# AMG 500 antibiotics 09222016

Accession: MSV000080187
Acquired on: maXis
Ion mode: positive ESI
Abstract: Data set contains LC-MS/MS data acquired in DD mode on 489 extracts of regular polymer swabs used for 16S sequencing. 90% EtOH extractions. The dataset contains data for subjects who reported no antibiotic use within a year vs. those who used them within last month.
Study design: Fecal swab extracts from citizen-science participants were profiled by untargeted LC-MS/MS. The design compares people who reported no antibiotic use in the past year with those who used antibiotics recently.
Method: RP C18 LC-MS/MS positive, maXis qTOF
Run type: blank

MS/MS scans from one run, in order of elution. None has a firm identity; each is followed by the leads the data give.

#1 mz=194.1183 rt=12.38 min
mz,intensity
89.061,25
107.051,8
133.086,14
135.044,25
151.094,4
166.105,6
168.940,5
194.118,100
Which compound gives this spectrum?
Best ion formula, uncertain: C11H16NO2+. This scan alone may not settle the call.

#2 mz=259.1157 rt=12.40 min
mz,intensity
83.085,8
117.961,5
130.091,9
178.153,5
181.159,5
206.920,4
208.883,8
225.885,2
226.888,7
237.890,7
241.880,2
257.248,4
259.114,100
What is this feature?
Precursor loses C6H8O6 to 83.085. No formula scored well. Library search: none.

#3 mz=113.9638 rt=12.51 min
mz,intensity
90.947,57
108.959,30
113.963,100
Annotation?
Likely iron adduct ion: FeC2H4NO+. This scan alone may not settle the call. Estimated probability 0.94.

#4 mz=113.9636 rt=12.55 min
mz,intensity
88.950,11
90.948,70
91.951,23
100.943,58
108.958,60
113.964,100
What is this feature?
Likely iron adduct ion: FeC2H4NO+. This scan alone may not settle the call. Estimated probability 0.93.

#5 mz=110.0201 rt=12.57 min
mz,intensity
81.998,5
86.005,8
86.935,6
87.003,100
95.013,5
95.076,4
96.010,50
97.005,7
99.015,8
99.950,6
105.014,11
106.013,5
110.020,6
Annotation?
Likely magnesium adduct ion: MgC2H4N3O+. This scan alone may not settle the call. Estimated probability 0.90.

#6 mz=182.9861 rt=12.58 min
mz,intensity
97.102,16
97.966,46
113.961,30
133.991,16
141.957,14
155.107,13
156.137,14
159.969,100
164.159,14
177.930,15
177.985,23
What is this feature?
Reads as inorganic or metal-containing ion. Estimated probability 0.80.

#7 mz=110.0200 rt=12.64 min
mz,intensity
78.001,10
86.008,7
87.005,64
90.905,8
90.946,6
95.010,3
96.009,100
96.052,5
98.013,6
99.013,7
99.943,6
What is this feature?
Likely magnesium adduct ion: MgC2H4N3O+. This scan alone may not settle the call. Estimated probability 0.90.

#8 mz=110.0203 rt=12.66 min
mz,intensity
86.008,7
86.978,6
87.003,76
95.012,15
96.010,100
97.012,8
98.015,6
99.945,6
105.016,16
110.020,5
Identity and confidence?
Likely magnesium adduct ion: MgC2H4N3O+. This scan alone may not settle the call. Estimated probability 0.90.

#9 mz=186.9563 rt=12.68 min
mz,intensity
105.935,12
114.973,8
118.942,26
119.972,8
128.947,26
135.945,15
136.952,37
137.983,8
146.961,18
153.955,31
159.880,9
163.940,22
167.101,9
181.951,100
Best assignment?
Reads as inorganic or metal-containing ion. Estimated probability 0.80.

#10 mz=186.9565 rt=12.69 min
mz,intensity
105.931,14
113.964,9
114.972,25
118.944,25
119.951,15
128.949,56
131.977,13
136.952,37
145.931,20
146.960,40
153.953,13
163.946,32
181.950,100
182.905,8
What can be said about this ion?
Reads as inorganic or metal-containing ion. Estimated probability 0.80.

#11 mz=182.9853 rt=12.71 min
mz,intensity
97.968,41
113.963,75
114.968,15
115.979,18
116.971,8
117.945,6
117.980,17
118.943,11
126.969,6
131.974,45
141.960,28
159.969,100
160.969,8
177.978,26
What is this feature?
Reads as inorganic or metal-containing ion. Estimated probability 0.80.

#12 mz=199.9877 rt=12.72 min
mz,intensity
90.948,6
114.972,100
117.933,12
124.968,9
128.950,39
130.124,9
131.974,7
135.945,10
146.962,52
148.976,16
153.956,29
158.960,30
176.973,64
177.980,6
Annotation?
Reads as inorganic or metal-containing ion. Estimated probability 0.80.

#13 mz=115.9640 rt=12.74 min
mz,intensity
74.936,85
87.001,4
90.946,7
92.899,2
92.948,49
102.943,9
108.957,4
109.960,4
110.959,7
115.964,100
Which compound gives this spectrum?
Reads as inorganic or metal-containing ion. Estimated probability 0.80.

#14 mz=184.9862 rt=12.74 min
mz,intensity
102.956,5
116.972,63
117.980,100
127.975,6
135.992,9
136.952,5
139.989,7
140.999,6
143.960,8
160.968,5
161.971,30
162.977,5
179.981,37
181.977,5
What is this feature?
Reads as inorganic or metal-containing ion. Estimated probability 0.80.

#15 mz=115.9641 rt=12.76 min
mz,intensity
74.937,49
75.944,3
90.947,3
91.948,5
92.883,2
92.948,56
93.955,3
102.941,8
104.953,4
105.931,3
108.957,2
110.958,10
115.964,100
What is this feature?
Reads as inorganic or metal-containing ion. Estimated probability 0.80.
